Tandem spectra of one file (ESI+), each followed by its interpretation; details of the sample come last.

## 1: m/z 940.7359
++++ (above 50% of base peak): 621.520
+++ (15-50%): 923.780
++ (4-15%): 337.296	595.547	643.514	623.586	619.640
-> Tentative composition C61H98NO6+. This scan alone may not settle the call. Observed at 1531 s.

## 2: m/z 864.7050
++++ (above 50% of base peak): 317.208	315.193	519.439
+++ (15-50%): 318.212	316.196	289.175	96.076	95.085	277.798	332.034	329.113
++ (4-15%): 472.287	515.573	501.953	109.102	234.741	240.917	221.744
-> Tentative composition C55H94NO6+. Observed at 1534 s.

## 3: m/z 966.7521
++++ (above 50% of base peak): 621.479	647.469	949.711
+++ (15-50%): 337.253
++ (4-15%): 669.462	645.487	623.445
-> Ion formula C63H100NO6+; adduct and structure open. Observed at 1544 s.

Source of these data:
Organism: Homo sapiens
This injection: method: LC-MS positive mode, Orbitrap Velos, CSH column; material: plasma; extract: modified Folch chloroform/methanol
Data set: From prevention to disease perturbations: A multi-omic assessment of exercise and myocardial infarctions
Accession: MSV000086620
